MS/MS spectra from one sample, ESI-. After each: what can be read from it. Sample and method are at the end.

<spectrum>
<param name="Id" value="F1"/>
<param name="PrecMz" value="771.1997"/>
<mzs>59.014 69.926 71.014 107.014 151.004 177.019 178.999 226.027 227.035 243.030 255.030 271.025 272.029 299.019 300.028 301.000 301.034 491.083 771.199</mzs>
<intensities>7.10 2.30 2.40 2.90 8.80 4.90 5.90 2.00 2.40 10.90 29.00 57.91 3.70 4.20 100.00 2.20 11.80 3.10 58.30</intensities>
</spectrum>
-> Tentatively CC1OC(OCC2OC(Oc3c(-c4ccc(O)c(O)c4)oc4cc(O)cc(O)c4c3=O)C(O)C(O)C2OC2OC(CO)C(O)C(O)C2O)C(O)C(O)C1O or a related isomer (C33H40O21, [M-H]-). (p = 0.53). Energy setting: 27.5.
Possible structures for C33H40O21 [M-H]- (probability): quercetin-3-O-glc-1-3-rham-1-6-glucoside, CC1OC(OCC2OC(Oc3c(-c4ccc(O)c(O)c4)oc4cc(O)cc(O)c4c3=O)C(O)C(O)C2O)C(O)C(OC2OC(CO)C(O)C(O)C2O)C1O 0.19 | Peruvianoside III, CC1OC(OCC2OC(Oc3c(-c4ccc(O)c(O)c4)oc4cc(O)cc(O)c4c3=O)C(OC3OC(CO)C(O)C(O)C3O)C(O)C2O)C(O)C(O)C1O 0.17 | Quercetin 3-(2G-rhamnosylgentiobioside), CC1OC(OC2C(Oc3c(-c4ccc(O)c(O)c4)oc4cc(O)cc(O)c4c3=O)OC(COC3OC(CO)C(O)C(O)C3O)C(O)C2O)C(O)C(O)C1O 0.07 | CC1OC(OCC2OC(Oc3c(-c4ccc(O)c(O)c4)oc4cc(O)cc(O)c4c3=O)C(O)C(O)C2OC2OC(CO)C(O)C(O)C2O)C(O)C(O)C1O 0.03 | something else 0.54

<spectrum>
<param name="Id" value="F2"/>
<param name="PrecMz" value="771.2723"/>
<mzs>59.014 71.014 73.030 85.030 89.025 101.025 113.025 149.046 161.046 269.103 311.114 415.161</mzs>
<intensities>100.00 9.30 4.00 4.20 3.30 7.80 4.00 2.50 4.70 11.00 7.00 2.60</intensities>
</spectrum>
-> Ion C35H47O19-, likely [M+HCOO]- of C34H46O17; structure open. (p = 0.76). Energy setting: 27.5.

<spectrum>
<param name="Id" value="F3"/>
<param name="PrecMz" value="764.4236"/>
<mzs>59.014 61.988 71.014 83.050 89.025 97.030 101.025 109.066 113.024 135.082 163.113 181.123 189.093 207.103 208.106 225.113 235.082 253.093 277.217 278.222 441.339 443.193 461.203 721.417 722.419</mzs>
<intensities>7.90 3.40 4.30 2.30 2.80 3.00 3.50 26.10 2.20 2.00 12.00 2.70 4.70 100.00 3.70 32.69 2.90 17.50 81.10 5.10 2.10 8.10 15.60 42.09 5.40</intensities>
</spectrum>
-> Neutral losses: HNCO to 721.417. Small ions: 163.113 C11H15O-, 109.066 C7H9O-, 59.014 C2H3O2-. Energy setting: 27.5.

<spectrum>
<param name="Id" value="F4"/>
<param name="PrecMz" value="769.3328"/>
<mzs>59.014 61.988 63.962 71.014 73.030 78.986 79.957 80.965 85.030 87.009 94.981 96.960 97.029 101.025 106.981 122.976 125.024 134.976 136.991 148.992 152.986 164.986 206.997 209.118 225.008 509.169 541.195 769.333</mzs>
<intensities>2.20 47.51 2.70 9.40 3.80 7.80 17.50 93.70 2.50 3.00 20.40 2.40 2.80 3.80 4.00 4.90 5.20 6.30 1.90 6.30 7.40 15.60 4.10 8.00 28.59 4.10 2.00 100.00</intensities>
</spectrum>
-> Small ions: 125.024 C6H5O3-, 71.014 C3H3O2-. Energy setting: 27.5.

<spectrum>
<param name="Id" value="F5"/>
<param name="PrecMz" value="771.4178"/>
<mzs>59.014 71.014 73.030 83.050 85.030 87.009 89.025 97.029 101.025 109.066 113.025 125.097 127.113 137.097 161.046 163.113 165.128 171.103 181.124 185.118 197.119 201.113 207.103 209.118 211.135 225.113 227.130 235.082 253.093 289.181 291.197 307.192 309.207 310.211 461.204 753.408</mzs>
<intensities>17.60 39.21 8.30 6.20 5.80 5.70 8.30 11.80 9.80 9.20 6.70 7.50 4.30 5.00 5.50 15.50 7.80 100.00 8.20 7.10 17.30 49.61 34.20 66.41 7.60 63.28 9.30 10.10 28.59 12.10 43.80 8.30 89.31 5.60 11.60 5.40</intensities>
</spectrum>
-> Ion formula probably C39H63O15-. (p = 0.59). Energy setting: 27.5.

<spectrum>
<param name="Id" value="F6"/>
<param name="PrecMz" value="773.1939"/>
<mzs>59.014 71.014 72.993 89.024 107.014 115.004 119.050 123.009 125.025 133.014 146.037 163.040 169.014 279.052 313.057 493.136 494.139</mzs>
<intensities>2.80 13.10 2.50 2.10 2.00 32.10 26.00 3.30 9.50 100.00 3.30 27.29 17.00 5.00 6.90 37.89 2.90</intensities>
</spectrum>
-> Ion formula probably C36H37O19-. (p = 0.81). Energy setting: 27.5.

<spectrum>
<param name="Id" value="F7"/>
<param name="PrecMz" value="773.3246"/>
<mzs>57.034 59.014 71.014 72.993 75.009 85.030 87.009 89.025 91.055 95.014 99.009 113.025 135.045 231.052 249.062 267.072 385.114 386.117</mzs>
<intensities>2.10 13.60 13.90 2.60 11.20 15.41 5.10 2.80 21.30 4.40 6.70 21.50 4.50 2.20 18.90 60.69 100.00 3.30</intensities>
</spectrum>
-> Small ions: 113.025 C5H5O3-, 91.055 C7H7-, 85.030 C4H5O2-. Energy setting: 27.5.

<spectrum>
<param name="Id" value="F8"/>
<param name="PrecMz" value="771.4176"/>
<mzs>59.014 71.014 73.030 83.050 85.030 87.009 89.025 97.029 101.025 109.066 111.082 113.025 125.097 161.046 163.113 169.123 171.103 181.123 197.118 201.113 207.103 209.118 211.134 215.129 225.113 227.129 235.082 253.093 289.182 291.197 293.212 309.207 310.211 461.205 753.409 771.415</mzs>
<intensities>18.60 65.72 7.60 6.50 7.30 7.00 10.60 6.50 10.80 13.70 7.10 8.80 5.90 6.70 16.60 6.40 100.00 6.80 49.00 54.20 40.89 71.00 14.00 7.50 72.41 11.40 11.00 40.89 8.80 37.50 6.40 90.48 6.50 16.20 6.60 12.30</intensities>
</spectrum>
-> Ion formula probably C39H63O15-. (p = 0.59). Energy setting: 27.5.

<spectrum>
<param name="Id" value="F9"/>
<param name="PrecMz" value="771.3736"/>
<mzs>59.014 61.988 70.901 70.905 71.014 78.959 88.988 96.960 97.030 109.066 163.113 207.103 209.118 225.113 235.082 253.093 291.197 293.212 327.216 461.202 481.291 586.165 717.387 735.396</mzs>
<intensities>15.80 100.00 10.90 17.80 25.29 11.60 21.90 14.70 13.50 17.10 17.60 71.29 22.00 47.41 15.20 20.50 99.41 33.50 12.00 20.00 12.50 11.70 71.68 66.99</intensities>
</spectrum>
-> Neutral losses: HCl to 735.396. Small ions: 163.113 C11H15O-, 109.066 C7H9O-, 71.014 C3H3O2-. Energy setting: 27.5.

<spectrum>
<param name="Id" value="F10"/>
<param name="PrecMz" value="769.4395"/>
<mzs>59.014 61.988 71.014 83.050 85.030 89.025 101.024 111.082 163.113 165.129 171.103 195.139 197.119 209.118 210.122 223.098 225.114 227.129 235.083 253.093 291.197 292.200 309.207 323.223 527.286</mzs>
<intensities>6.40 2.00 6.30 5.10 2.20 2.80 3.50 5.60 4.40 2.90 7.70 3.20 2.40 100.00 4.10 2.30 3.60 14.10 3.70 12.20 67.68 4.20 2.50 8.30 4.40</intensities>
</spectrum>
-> Tentatively the lipid MGDG 31:5;O4 (C40H66O14, [M-H]-). (p = 0.51). Energy setting: 27.5.

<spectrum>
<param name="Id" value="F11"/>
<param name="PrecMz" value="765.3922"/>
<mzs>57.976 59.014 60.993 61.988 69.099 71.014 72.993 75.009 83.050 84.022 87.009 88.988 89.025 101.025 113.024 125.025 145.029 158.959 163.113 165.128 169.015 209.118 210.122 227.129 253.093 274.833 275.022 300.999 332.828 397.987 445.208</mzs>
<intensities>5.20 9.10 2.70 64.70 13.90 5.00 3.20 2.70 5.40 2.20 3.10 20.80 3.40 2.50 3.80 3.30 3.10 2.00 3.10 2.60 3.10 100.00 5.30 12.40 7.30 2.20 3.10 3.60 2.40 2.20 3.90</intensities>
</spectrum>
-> Small ions: 83.050 C5H7O-, 59.014 C2H3O2-. Energy setting: 27.5.

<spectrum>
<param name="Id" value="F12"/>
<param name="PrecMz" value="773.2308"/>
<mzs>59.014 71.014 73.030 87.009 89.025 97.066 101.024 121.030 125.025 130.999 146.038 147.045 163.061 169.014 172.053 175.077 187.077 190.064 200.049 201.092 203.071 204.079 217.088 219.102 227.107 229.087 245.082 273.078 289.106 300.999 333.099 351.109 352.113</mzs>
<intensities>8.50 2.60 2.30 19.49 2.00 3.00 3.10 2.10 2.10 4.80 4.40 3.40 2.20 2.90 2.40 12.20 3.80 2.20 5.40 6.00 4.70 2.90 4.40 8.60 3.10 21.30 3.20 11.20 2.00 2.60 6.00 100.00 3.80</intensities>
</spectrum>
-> Small ions: 87.009 C3H3O3-, 59.014 C2H3O2-. Energy setting: 27.5.

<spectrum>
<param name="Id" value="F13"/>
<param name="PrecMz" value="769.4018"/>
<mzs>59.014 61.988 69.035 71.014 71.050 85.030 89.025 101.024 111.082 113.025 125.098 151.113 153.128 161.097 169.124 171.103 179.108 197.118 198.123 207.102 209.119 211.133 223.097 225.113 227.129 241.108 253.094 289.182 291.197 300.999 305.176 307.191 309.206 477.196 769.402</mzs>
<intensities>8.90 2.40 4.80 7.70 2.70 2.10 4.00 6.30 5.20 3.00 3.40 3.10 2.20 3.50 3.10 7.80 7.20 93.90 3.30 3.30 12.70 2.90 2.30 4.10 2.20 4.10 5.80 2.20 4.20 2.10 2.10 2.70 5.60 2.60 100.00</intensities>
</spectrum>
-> Small ions: 171.103 C9H15O3-, 71.014 C3H3O2-, 59.014 C2H3O2-. Energy setting: 27.5.

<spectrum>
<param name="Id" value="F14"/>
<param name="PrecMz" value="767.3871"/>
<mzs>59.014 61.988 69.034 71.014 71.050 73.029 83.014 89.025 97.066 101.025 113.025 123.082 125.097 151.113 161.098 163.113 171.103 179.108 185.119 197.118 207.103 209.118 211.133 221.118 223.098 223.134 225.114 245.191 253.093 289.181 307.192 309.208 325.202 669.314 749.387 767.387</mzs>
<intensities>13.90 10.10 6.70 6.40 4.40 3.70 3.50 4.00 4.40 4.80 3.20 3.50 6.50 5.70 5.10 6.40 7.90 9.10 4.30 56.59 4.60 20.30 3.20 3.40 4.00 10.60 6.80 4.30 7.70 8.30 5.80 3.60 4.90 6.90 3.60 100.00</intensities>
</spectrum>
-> Small ions: 171.103 C9H15O3-, 69.034 C4H5O-, 59.014 C2H3O2-. Energy setting: 27.5.

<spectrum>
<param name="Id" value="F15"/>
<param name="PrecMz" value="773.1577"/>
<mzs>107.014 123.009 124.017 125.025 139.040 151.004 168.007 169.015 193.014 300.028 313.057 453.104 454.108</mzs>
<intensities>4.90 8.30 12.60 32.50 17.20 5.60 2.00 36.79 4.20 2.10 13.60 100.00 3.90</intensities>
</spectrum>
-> Ion formula probably C35H33O20-. (p = 0.64). Energy setting: 27.5.

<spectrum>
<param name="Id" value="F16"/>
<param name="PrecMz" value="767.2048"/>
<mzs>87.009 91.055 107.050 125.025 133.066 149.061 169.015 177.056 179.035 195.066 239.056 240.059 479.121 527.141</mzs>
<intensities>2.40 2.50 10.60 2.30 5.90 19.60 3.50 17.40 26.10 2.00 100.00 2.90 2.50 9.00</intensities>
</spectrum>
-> Fragments: 239.056 C11H11O6-, 179.035 C9H7O4-. Ion formula probably C34H39O20-. (p = 0.85). Energy setting: 27.5.

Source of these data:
Study organism: Stachyurus yunnanensis
Mass spectrometer: Q Exactive
Title: Reference metabolome of Stachyurus yunnanensis, several tissues, redundant spectra removed
